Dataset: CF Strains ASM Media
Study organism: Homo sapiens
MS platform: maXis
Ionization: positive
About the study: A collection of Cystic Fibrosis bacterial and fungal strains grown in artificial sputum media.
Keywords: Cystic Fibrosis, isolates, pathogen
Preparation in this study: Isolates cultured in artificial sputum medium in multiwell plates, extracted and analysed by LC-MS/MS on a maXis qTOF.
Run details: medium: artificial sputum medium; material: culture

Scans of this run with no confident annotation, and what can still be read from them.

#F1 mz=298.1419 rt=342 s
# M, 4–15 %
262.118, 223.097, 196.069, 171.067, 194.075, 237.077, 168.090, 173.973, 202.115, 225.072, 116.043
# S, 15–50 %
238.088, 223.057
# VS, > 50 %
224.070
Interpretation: C18H20NO3+; most likely C18H19NO3 as [M+H]+. No structure assigned. This scan alone may not settle the call.
Peak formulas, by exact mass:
- m/z 238.088 C15H12NO2+ loss of C3H8O
- m/z 224.070 C14H10NO2+ loss of C4H10O

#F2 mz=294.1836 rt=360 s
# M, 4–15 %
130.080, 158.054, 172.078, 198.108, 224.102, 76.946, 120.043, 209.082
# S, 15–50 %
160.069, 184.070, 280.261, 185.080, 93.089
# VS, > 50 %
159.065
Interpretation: Tentative composition C20H24NO+. This scan alone may not settle the call. Much of the strong signal is not assigned to this ion.

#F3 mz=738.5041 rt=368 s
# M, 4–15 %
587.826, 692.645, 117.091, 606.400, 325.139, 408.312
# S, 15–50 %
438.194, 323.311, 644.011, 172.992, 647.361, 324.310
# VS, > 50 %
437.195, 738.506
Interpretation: Tentative composition C41H73NO8P+. This scan alone may not settle the call.

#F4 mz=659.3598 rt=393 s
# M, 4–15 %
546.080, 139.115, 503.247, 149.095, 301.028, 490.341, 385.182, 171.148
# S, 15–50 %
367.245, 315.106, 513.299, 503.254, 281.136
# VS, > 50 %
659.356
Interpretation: Tentative composition C31H56NaO13+. This scan alone may not settle the call.

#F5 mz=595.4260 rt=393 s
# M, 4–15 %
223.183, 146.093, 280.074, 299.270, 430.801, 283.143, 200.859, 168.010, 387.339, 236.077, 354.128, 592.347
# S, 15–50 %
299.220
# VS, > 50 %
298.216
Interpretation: Tentative composition C40H55N2O2+. This scan alone may not settle the call.
Peak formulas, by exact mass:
- m/z 387.339 C25H43N2O+
- m/z 299.270 C17H35N2O2+
- m/z 298.216 C20H28NO+
- m/z 283.143 C17H19N2O2+

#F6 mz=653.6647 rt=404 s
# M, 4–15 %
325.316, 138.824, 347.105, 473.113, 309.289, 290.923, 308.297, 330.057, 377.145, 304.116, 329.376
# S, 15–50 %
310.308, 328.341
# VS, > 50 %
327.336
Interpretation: Tentative composition C40H85N4O2+. This scan alone may not settle the call.
Peak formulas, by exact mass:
- m/z 327.336 C20H43N2O+
- m/z 310.308 C20H40NO+
- m/z 309.289 C19H37N2O+
- m/z 308.297 C20H38NO+

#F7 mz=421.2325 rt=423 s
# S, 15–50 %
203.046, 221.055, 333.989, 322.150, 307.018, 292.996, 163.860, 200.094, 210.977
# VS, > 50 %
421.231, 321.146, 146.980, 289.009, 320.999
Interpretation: [M+Na]+ of C18H39O7P; best candidate, uncertain: Tri(butoxyethyl)phosphate, CCCCOCCOP(=O)(OCCOCCCC)OCCOCCCC. Much of the strong signal is not assigned to this ion.

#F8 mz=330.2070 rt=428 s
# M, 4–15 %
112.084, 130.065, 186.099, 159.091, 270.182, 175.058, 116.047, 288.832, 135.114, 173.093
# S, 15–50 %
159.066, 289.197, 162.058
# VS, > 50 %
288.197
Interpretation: C20H28NO3+; most likely C20H27NO3 as [M+H]+. No structure assigned.

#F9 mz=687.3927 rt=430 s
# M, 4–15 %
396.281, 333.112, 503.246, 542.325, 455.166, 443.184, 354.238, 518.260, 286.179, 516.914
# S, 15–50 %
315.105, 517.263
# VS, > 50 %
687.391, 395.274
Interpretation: Tentative composition C33H60NaO13+.
Peak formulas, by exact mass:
- m/z 687.391 C33H60NaO13+ precursor
- m/z 395.274 C21H40NaO5+

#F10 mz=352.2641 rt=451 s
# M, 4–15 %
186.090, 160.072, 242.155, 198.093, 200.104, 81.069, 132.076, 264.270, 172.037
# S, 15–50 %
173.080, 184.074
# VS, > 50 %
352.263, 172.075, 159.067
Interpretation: Tentative composition C24H34NO+. Class: Quinolines and derivatives.
Peak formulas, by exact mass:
- m/z 352.263 C24H34NO+ precursor
- m/z 242.155 C16H20NO+ loss of C8H14
- m/z 198.093 C13H12NO+ loss of C11H22
- m/z 186.090 C12H12NO+ loss of C12H22
- m/z 172.075 C11H10NO+ loss of C13H24
- m/z 81.069 C6H9+
Possible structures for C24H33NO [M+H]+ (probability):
- 2-pentadeca-6,9-dienyl-1H-quinolin-4-one, CCCCCC=CCC=CCCCCCc1cc(=O)c2ccccc2[nH]1, p=45%
- 1-methyl-2-[(5Z,8Z)-tetradeca-5,8-dienyl]quinolin-4-one, CCCCCC=CCC=CCCCCc1cc(=O)c2ccccc2n1C, p=8%
- 1-methyl-2-[(1E,3E)-tetradeca-1,3-dienyl]quinolin-4-one, CCCCCCCCCCC=CC=Cc1cc(=O)c2ccccc2n1C, p=7%
- something else, p=40%

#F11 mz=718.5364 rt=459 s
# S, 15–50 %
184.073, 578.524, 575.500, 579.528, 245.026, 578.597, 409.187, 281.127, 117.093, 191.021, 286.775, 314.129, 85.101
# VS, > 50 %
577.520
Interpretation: Tentative composition C39H77NO8P+.

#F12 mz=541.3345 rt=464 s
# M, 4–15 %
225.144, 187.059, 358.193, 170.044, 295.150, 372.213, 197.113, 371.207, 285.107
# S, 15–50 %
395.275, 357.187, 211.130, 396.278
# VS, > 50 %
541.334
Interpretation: Tentative composition C27H50NaO9+.
Peak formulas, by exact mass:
- m/z 541.334 C27H50NaO9+ precursor
- m/z 395.275 C21H40NaO5+ loss of C6H10O4
- m/z 357.187 C16H30NaO7+ loss of C11H20O2
- m/z 225.144 C11H22NaO3+
- m/z 211.130 C10H20NaO3+
- m/z 197.113 C9H18NaO3+
Possible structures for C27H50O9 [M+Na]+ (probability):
- CCCCCCCC(CC(=O)OC(CCCCCCC)CC(=O)O)OCC1OC(C)C(O)C(O)C1O, p=13%
- CCCCCCCC(COC1OC(C)C(O)C(O)C1O)CC(=O)OC(CCCCCCC)CC(=O)O, p=11%
- CCCCCCCCC(CC(=O)OC(CCCCCCC)CC(=O)O)OC1OC(C)C(O)C(O)C1O, p=5%
- CCCCCCCC(CC(=O)O)OC(=O)CC(CCCCCCC)OC1CC(OC)C(O)C(O)C1O, p=4%
- something else, p=67%

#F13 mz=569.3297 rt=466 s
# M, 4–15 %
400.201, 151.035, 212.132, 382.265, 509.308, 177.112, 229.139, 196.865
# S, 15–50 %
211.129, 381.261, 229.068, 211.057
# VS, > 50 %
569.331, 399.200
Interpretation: Tentative composition C28H50NaO10+.
Peak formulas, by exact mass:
- m/z 569.331 C28H50NaO10+ precursor
- m/z 509.308 C26H46NaO8+ loss of C2H4O2
- m/z 229.068 C8H14NaO6+
- m/z 211.057 C8H12NaO5+
- m/z 177.112 C8H17O4+

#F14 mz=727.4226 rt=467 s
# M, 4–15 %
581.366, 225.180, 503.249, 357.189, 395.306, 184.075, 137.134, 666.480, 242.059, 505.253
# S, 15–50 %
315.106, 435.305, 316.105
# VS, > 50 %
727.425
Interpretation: Precursor loses C6H10O4 to 581.366. Fragments with one fitting formula: 137.134 C10H17+. No confident formula. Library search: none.

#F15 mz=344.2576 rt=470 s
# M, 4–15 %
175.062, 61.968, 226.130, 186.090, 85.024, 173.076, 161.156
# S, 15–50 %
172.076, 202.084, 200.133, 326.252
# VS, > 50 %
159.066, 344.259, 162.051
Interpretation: Tentative composition C22H34NO2+.

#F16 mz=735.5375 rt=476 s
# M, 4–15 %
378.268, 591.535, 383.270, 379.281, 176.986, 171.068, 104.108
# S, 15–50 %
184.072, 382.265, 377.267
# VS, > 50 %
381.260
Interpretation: Tentative composition C42H76N2O6P+. This scan alone may not settle the call.
Peak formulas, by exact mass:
- m/z 381.260 C29H33+
- m/z 104.108 C5H14NO+

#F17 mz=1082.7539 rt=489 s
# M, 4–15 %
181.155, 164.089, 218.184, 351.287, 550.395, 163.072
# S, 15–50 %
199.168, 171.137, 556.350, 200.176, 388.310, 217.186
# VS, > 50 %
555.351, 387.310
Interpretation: Ion formula C56H108NO18+; adduct and structure open. Another ion of the same compound would help confirm this.
Peak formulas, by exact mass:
- m/z 387.310 C22H43O5+
- m/z 351.287 C22H39O3+
- m/z 199.168 C12H23O2+
- m/z 171.137 C10H19O2+

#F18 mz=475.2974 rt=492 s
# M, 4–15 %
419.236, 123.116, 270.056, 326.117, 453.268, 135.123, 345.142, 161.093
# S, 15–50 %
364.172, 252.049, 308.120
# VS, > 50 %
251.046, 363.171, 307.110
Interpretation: Tentative composition C28H44O4P+. Class: Organic phosphoric acids and derivatives.
Peak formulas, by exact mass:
- m/z 419.236 C24H36O4P+ loss of C4H8
- m/z 363.171 C20H28O4P+ loss of C8H16
- m/z 307.110 C16H20O4P+ loss of C12H24
- m/z 251.046 C12H12O4P+
- m/z 123.116 C9H15+
Possible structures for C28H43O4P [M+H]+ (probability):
- CC(C)(C)CC(C)(C)c1ccc(OP(=O)(O)Oc2ccc(C(C)(C)CC(C)(C)C)cc2)cc1, p=19%
- bis(4-tert-butylphenyl) 2-ethylhexyl phosphate, CCCCC(CC)COP(=O)(Oc1ccc(C(C)(C)C)cc1)Oc1ccc(C(C)(C)C)cc1, p=9%
- bis(2,4-ditert-butylphenyl) hydrogen phosphate, CC(C)(C)c1ccc(OP(=O)(O)Oc2ccc(C(C)(C)C)cc2C(C)(C)C)c(C(C)(C)C)c1, p=7%
- bis(4-octylphenyl) hydrogen phosphate, CCCCCCCCc1ccc(OP(=O)(O)Oc2ccc(CCCCCCCC)cc2)cc1, p=6%
- 2-hexyldecyl diphenyl phosphate, CCCCCCCCC(CCCCCC)COP(=O)(Oc1ccccc1)Oc1ccccc1, p=6%
- something else, p=53%

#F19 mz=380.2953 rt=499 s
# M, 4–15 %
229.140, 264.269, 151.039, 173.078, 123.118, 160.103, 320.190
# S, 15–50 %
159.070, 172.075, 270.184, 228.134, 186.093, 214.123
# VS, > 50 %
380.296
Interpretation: Tentative composition C26H38NO+. This scan alone may not settle the call.

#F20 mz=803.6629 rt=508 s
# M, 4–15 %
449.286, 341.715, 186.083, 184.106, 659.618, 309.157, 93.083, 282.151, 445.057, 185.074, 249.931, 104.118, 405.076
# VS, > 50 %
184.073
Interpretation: Tentative composition C45H92N2O7P+.
Peak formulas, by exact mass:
- m/z 309.157 C12H26N2O5P+
- m/z 282.151 C18H20NO2+
- m/z 184.073 C5H15NO4P+

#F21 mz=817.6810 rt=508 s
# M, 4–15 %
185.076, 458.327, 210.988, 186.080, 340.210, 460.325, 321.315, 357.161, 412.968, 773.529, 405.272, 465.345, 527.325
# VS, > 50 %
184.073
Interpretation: Tentatively the lipid PC O-38:2 (C46H90NO7P, [M+NH4]+).
Peak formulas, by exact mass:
- m/z 465.345 C23H50N2O5P+
- m/z 321.315 C22H41O+
- m/z 184.073 C5H15NO4P+

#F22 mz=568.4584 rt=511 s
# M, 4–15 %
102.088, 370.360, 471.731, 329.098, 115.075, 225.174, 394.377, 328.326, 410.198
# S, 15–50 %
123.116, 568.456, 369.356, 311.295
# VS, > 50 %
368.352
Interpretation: Tentative composition C33H62NO6+.
Peak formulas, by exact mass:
- m/z 568.456 C33H62NO6+ precursor
- m/z 368.352 C23H46NO2+
- m/z 311.295 C20H39O2+
- m/z 123.116 C9H15+
- m/z 115.075 C6H11O2+

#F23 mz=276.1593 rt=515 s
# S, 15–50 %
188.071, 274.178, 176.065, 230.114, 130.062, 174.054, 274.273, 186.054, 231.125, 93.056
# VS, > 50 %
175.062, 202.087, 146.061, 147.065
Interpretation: C16H22NO3+; most likely C16H21NO3 as [M+H]+. No structure assigned.
Peak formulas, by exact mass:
- m/z 202.087 C12H12NO2+ loss of C4H10O
- m/z 188.071 C11H10NO2+ loss of C5H12O
- m/z 174.054 C10H8NO2+ loss of C6H14O
- m/z 146.061 C9H8NO+ loss of C7H14O2
- m/z 93.056 C3H9O3+ loss of C13H13N
Possible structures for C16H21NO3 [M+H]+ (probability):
- 3-hydroxy-2-(7-hydroxyheptyl)-1H-quinolin-4-one, OCCCCCCCc1nc2ccccc2c(O)c1O (in silico), p=10%
- CCCC(O)CCCc1nc2ccccc2c(O)c1O (in silico), p=4%
- something else, p=86%

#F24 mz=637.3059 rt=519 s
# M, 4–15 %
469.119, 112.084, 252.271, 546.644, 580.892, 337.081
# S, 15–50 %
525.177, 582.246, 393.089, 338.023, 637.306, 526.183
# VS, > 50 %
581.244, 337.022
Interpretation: Precursor loses C4H8 to 581.244. No confident formula. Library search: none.

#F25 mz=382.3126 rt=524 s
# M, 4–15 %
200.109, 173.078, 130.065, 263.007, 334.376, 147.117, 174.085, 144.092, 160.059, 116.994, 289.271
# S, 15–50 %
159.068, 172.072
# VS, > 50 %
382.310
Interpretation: Ion formula C26H40NO+; adduct and structure open. This scan alone may not settle the call.

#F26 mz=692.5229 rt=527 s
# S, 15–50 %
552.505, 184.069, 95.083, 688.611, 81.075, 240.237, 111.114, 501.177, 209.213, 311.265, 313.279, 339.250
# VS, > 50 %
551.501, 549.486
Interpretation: Ion formula C37H75NO8P+; adduct and structure open.

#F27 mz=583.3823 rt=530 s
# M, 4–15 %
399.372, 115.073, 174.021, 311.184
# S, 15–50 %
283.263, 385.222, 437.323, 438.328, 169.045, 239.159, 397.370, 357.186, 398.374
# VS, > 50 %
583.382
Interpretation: Precursor loses C6H10O4 to 437.323. No confident formula. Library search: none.

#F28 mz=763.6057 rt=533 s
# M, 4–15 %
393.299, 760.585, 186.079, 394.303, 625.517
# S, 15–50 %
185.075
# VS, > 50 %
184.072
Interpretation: Tentative composition C42H85NO8P+. The selected precursor is its M+1 isotope peak.

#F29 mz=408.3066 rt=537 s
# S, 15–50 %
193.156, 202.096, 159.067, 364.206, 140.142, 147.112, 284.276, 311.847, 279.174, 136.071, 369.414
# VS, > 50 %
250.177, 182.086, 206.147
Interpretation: Fragments with one fitting formula: 147.112 C6H15N2O2+. No confident formula. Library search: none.
